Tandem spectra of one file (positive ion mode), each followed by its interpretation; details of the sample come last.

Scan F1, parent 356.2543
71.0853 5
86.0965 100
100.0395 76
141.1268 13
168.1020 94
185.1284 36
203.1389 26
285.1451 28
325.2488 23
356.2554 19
Formula candidates: C18H34N3O4+ (90% of fragment height). Top candidate: [M+H]+ of C18H33N3O4. If C18H34N3O4+: fragments: 203.1389 C9H19N2O3+, 185.1284 C9H17N2O2+, 168.1020 C9H14NO2+, 141.1268 C9H17O+, 100.0395 C4H6NO2+, 86.0965 C5H12N+, 71.0853 C5H11+. tR 9.2 min.

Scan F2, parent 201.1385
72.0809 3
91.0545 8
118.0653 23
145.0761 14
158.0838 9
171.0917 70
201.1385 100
[M+H]+ of C13H16N2; best candidate, uncertain: 2-butan-2-yl-5-phenyl-1H-imidazole, CCC(C)c1ncc(-c2ccccc2)[nH]1. Class: Azoles. tR 5.7 min.
Assigned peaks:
201.1385 = C13H17N2+ (precursor)
171.0917 = C11H11N2+ (C2H6 lost)
158.0838 = C10H10N2+•
145.0761 = C9H9N2+ (C4H8 lost)
118.0653 = C8H8N+ (C5H9N lost)
91.0545 = C7H7+
72.0809 = C4H10N+
Possible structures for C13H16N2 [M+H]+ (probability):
2-butan-2-yl-5-phenyl-1H-imidazole, CCC(C)c1ncc(-c2ccccc2)[nH]1: 66%
2-(2-methylpropyl)-5-phenyl-1H-imidazole, CC(C)Cc1ncc(-c2ccccc2)[nH]1: 4%
something else: 30%

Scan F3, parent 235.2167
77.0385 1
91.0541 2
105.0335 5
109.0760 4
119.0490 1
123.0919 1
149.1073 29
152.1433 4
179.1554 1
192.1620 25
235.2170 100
Likely formula C15H26N2 ([M+H]+, ion C15H27N2+). tR 8.0 min.
Assigned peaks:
235.2170 = C15H27N2+ (precursor)
192.1620 = C12H20N2+•
152.1433 = C10H18N+ (C5H9N lost)
149.1073 = C9H13N2+ (C6H14 lost)
109.0760 = C6H9N2+
91.0541 = C7H7+
77.0385 = C6H5+

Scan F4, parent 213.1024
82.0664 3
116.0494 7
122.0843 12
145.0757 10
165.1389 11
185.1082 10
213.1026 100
Precursor loses CO to 185.1082. Fragments with one fitting formula: 145.0757 C9H9N2+, 116.0494 C8H6N+. tR 5.3 min.

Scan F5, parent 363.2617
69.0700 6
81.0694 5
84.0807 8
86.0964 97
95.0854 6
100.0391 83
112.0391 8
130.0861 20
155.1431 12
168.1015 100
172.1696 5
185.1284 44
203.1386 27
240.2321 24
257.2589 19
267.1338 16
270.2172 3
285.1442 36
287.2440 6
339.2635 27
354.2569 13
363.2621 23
Fragments with one fitting formula: 112.0391 C5H6NO2+, 100.0391 C4H6NO2+, 95.0854 C7H11+, 86.0964 C5H12N+, 84.0807 C5H10N+, 81.0694 C6H9+, 69.0700 C5H9+. Often a marker: 86.0964 (leucine or isoleucine immonium); isomers are possible. tR 9.8 min.

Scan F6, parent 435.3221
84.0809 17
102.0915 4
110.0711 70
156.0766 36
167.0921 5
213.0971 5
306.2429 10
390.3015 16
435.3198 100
Precursor loses CH3NO to 390.3015. Fragments with one fitting formula: 84.0809 C5H10N+. Often a marker: 84.0809 (lysine or pipecolate immonium); isomers are possible. tR 10.9 min.

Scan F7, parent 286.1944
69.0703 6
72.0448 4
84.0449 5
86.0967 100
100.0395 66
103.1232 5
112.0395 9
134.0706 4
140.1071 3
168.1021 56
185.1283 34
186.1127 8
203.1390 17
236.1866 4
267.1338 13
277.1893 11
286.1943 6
Fragments with one fitting formula: 86.0967 C5H12N+, 69.0703 C5H9+. Often a marker: 86.0967 (leucine or isoleucine immonium); isomers are possible. Formula candidates: C15H29NO2P+ (58% of fragment height). tR 4.7 min.

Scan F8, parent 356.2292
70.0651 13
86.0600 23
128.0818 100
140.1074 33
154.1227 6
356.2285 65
Fragments with one fitting formula: 140.1074 C8H14NO+, 86.0600 C4H8NO+, 70.0651 C4H8N+. tR 5.1 min.

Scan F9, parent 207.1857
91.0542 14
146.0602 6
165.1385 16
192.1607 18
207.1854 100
Likely formula C13H22N2 ([M+H]+, ion C13H23N2+). tR 6.0 min.
Assigned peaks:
207.1854 = C13H23N2+ (precursor)
165.1385 = C10H17N2+ (C3H6 lost)
91.0542 = C7H7+

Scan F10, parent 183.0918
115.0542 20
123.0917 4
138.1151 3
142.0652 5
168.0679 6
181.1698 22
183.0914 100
Harman, Cc1nccc2c1[nH]c1ccccc12; C12H10N2, [M+H]+. No standard was run. tR 5.2 min.
Assigned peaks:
183.0914 = C12H11N2+ (precursor)
168.0679 = C11H8N2+•
142.0652 = C10H8N+ (C2H3N lost)
115.0542 = C9H7+ (C3H4N2 lost)
Possible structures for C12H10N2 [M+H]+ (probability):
Harman, Cc1nccc2c1[nH]c1ccccc12: 91%
something else: 9%

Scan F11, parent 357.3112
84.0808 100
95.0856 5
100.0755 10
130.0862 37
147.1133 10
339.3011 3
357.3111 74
Likely formula C20H40N2O3 ([M+H]+, ion C20H41N2O3+). Class: Carboxylic acids and derivatives. tR 11.1 min.
Assigned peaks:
357.3111 = C20H41N2O3+ (precursor)
147.1133 = C6H15N2O2+
130.0862 = C6H12NO2+
100.0755 = C5H10NO+
95.0856 = C7H11+
84.0808 = C5H10N+
Possible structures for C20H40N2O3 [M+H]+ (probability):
N6-myristoyl lysine, CCCCCCCCCCCCCC(=O)NCCCCC(N)C(=O)O: 13%
Lys-C14:0, CCCCCCCCCCCCCC(=O)NC(CCCCN)C(=O)O: 13%
something else: 74%

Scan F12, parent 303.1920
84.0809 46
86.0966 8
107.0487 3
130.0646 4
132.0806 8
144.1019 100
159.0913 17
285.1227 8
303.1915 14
Likely formula C14H26N2O5 ([M+H]+, ion C14H27N2O5+). Class: Carboxylic acids and derivatives. tR 4.6 min.
Assigned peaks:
303.1915 = C14H27N2O5+ (precursor)
159.0913 = C10H11N2+
144.1019 = C7H14NO2+
132.0806 = C9H10N+
86.0966 = C5H12N+
84.0809 = C5H10N+

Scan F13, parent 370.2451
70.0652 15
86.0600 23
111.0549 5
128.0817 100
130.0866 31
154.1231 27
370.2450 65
Formula candidates: C17H32N5O4+ (100% of fragment height). Top candidate: [M+H]+ of C17H31N5O4. If C17H32N5O4+: fragments: 154.1231 C9H16NO+, 128.0817 C5H10N3O+, 111.0549 C5H7N2O+, 86.0600 C4H8NO+, 70.0652 C4H8N+. tR 5.9 min.

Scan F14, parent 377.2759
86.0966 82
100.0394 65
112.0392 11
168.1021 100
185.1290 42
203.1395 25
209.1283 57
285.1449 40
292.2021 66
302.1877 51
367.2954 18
Fragments with one fitting formula: 112.0392 C5H6NO2+, 100.0394 C4H6NO2+, 86.0966 C5H12N+. Often a marker: 86.0966 (leucine or isoleucine immonium); isomers are possible. tR 10.7 min.

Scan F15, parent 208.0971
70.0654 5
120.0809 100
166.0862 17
Likely formula C11H13NO3 ([M+H]+, ion C11H14NO3+). tR 4.8 min.
Assigned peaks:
166.0862 = C9H12NO2+ (C2H2O lost)
120.0809 = C8H10N+ (C3H4O3 lost)
70.0654 = C4H8N+
Possible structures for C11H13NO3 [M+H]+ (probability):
N-acetylphenylalanine, CC(=O)NC(Cc1ccccc1)C(=O)O: 44%
2-(N-acetylanilino)propanoic acid, CC(=O)N(c1ccccc1)C(C)C(=O)O: 3%
something else: 53%

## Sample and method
Organism: Pseudoalteromonas
Acquired on: impact II
This injection: extract: Lyophilized; medium: agar; strain: Cnat-2-18
Study: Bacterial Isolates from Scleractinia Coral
